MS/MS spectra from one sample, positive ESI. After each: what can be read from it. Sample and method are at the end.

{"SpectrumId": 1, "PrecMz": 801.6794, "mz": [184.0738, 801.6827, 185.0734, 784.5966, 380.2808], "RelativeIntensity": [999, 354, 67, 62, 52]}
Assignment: Tentative composition C46H94N2O6P+. (p = 0.51). Observed at 1.5 min.
Fragment ions: 184.0738: C5H15NO4P+; 801.6827: precursor

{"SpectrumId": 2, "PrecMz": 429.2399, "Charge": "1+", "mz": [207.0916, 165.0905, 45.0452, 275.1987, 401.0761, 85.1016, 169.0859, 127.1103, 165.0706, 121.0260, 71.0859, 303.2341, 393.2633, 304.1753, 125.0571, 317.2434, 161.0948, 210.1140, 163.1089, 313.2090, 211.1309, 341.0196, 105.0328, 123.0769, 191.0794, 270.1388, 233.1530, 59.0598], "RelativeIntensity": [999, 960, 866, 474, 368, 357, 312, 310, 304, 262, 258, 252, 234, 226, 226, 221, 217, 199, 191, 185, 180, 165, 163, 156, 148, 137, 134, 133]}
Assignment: Losses from the precursor: HCl to 393.2633. Low-mass fragments fit 85.1016 C6H13+, 71.0859 C5H11+, 59.0598 C2H7N2+. Observed at 1.3 min.

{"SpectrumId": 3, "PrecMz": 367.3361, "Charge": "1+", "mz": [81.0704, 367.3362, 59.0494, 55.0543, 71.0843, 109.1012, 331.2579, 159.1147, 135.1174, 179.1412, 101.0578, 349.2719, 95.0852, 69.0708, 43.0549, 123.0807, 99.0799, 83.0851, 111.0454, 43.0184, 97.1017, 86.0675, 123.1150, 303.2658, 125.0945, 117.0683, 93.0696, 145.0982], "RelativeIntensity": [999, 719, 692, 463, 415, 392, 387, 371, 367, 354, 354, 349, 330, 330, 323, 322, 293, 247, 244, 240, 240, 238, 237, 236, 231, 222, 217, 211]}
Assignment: Tentative composition C27H43+. Much of the strong signal is not assigned to this ion. Observed at 1.0 min.

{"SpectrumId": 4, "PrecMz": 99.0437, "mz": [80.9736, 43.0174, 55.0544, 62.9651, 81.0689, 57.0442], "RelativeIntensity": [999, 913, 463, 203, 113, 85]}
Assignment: Likely formula C5H6O2 ([M+H]+, ion C5H7O2+). (p = 0.75). Observed at 0.2 min.
Fragment ions: 43.0174: C2H3O+ (loss of C3H4O); 55.0544: C4H7+ (loss of CO2)

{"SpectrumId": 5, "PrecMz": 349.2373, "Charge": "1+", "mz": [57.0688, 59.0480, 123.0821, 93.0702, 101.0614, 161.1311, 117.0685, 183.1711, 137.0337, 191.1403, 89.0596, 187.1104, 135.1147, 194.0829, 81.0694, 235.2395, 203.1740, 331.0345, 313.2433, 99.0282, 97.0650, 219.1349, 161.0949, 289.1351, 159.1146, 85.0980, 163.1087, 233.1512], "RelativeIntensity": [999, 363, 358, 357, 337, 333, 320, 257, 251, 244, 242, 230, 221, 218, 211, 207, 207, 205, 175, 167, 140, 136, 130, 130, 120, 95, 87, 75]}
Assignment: Composition C21H33O4+; not identified further. Observed at 1.0 min.

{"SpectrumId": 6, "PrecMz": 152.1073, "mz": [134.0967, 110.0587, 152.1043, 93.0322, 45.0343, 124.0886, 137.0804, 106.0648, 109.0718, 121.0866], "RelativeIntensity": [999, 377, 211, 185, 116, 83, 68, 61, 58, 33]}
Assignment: Tentatively Cathine, CC(N)C(O)c1ccccc1 (C9H13NO, [M+H]+). (p = 0.61). Observed at 1.2 min.
Fragment ions: 45.0343: C2H5O+; 93.0322: C6H5O+ (loss of C3H9N); 106.0648: C7H8N+ (loss of C2H6O); 110.0587: C6H8NO+ (loss of C3H6); 134.0967: C9H12N+ (loss of H2O)
Structure candidates for C9H13NO [M+H]+, most likely first: Cathine, CC(N)C(O)c1ccccc1 (61%); none of these (39%)

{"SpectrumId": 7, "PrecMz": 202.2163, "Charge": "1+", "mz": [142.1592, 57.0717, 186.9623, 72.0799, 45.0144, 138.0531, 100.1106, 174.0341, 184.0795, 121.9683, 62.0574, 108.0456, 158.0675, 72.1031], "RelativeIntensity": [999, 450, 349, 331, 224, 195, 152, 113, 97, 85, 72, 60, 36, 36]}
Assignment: Likely formula C12H27NO ([M+H]+, ion C12H28NO+). Observed at 1.7 min.

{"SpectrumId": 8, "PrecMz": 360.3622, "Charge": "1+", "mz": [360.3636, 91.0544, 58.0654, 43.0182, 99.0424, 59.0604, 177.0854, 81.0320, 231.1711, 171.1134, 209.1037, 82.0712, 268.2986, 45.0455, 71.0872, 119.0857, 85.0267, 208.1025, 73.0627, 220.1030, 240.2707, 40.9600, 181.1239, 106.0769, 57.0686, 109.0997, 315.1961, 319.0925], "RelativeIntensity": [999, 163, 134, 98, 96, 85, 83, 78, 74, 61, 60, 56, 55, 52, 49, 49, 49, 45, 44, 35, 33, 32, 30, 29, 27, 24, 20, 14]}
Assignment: [M]+ of C25H46N; a weak lead is Cetalkonium, CCCCCCCCCCCCCCCC[N+](C)(C)Cc1ccccc1 or something close to it. Observed at 1.5 min.

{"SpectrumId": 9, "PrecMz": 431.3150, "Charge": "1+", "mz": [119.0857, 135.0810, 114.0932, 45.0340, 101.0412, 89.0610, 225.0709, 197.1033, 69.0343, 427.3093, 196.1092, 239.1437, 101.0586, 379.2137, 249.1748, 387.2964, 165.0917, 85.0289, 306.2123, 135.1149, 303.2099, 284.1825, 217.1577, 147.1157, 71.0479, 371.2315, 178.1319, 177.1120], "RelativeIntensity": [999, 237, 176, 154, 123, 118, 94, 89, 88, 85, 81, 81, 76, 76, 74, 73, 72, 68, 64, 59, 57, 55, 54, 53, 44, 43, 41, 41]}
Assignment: Tentative composition C27H43O4+. (p = 0.59). Observed at 1.3 min.
Fragment ions: 45.0340: C2H5O+; 69.0343: C4H5O+; 71.0479: C4H7O+; 85.0289: C4H5O2+; 101.0586: C5H9O2+; 119.0857: C9H11+; 135.0810: C9H11O+; 147.1157: C11H15+; 165.0917: C10H13O2+; 217.1577: C15H21O+

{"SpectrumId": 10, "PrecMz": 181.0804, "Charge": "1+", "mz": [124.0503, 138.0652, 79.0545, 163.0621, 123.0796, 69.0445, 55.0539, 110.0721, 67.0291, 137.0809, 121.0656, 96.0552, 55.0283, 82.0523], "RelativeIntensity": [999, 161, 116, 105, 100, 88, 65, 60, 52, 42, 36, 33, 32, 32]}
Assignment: Low-mass fragments fit 79.0545 C6H7+, 69.0445 C3H5N2+, 67.0291 C3H3N2+, 55.0539 C4H7+. Observed at 1.4 min.

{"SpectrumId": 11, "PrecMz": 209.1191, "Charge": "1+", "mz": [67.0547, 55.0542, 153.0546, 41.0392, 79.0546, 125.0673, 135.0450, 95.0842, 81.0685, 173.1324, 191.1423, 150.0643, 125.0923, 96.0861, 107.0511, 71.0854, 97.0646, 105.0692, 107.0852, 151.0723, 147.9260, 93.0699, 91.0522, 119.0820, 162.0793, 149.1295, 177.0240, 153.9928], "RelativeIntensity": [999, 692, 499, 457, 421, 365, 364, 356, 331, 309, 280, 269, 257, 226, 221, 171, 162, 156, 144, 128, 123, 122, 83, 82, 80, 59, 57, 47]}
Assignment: Tentative composition C12H17O3+. This spectrum alone may not be enough to confirm it. (p = 0.69). Observed at 1.4 min.
Fragment ions: 41.0392: C3H5+; 55.0542: C4H7+; 67.0547: C5H7+; 71.0854: C5H11+; 79.0546: C6H7+; 93.0699: C7H9+; 95.0842: C7H11+; 97.0646: C6H9O+; 105.0692: C8H9+; 107.0852: C8H11+; 135.0450: C8H7O2+ (loss of C4H10O); 153.0546: C8H9O3+ (loss of C4H8)

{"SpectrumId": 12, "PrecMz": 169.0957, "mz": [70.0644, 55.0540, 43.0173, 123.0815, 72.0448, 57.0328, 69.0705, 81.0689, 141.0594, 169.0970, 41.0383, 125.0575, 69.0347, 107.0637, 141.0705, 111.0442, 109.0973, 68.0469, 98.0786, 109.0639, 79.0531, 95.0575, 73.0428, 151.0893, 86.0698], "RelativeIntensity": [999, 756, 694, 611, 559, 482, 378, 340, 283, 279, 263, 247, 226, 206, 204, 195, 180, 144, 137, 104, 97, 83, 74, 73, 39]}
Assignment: Low-mass fragments fit 72.0448 C3H6NO+, 70.0644 C4H8N+, 69.0705 C5H9+, 57.0328 C3H5O+, 55.0540 C4H7+, 43.0173 C2H3O+, 41.0383 C3H5+. Often a marker: 70.0644 (proline immonium); isomers are possible. Observed at 1.5 min.

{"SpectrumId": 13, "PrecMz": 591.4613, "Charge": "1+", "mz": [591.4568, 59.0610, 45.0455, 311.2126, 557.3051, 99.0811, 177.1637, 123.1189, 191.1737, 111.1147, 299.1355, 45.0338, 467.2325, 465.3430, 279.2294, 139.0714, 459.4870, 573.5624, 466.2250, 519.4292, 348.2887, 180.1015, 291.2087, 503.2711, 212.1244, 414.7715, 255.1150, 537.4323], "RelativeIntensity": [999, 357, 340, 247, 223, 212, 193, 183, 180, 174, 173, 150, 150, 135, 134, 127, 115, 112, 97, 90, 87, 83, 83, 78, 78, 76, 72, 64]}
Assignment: Low-mass fragments fit 99.0811 C6H11O+, 59.0610 C2H7N2+, 45.0338 C2H5O+. Observed at 1.3 min.

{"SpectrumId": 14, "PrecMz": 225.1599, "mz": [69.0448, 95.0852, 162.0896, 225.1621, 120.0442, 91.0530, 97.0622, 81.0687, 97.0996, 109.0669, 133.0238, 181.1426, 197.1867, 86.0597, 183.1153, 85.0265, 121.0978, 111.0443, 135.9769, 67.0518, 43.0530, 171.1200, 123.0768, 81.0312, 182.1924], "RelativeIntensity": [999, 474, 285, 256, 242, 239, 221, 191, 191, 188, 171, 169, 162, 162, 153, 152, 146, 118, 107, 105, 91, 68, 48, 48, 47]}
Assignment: Likely formula C12H20N2O2 ([M+H]+, ion C12H21N2O2+). (p = 0.74). Observed at 1.1 min.
Fragment ions: 43.0530: C3H7+; 69.0448: C3H5N2+; 81.0687: C6H9+; 86.0597: C4H8NO+; 91.0530: C7H7+; 95.0852: C7H11+; 111.0443: C6H7O2+; 120.0442: C7H6NO+; 121.0978: C4H13N2O2+; 225.1621: precursor

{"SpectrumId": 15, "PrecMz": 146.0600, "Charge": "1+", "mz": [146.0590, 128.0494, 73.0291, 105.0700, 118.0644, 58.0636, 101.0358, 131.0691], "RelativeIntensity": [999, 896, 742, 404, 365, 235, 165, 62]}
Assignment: Composition C9H8NO+; not identified further. Observed at 1.4 min.

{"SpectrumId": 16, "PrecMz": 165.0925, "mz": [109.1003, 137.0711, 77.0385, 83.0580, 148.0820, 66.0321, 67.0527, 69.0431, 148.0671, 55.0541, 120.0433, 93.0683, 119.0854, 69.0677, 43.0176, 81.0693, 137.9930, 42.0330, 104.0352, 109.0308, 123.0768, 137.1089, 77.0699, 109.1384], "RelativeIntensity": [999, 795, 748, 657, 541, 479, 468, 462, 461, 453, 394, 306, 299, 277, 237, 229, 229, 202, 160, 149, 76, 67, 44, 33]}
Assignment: Losses from the precursor: C4H8 to 109.0308. Low-mass fragments fit 119.0854 C9H11+, 77.0385 C6H5+, 55.0541 C4H7+, 43.0176 C2H3O+. Observed at 1.7 min.

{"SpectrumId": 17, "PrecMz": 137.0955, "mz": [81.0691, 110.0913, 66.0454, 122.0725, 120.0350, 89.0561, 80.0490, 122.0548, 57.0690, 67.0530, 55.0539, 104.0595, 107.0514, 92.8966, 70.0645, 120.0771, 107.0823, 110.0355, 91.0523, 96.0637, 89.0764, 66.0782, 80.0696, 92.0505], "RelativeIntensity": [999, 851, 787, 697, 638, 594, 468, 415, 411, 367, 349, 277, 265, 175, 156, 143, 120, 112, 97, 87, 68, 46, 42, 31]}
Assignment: Low-mass fragments fit 80.0490 C5H6N+, 70.0645 C4H8N+, 57.0690 C4H9+, 55.0539 C4H7+. Often a marker: 70.0645 (proline immonium); isomers are possible. Observed at 0.6 min.

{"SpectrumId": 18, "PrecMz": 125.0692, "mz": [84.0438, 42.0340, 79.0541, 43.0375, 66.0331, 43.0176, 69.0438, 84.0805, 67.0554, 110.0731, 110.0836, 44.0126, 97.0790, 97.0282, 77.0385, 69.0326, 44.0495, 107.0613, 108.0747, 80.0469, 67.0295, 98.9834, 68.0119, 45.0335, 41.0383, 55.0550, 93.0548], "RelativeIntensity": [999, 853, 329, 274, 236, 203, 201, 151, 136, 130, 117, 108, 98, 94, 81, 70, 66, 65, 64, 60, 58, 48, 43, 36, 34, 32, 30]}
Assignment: Low-mass fragments fit 84.0438 C4H6NO+, 79.0541 C6H7+, 77.0385 C6H5+, 69.0438 C3H5N2+, 67.0295 C3H3N2+, 44.0495 C2H6N+, 43.0176 C2H3O+, 42.0340 C2H4N+. Often a marker: 84.0438 (glutamate or glutamine fragment); isomers are possible. Observed at 1.6 min.

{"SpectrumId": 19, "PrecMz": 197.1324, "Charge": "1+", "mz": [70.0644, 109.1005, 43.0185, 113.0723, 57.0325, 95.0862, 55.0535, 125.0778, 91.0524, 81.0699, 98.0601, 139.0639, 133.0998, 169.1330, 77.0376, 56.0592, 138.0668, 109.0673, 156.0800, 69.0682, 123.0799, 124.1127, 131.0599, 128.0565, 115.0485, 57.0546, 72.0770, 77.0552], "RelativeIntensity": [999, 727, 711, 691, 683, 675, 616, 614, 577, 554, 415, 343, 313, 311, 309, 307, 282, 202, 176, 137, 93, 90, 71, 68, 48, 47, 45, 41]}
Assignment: Low-mass fragments fit 95.0862 C7H11+. Observed at 1.3 min.

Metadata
Species: Homo sapiens
Mass spectrometer: 6545 Q-TOF LC/MS
Dose: 2 uL injection
Dataset: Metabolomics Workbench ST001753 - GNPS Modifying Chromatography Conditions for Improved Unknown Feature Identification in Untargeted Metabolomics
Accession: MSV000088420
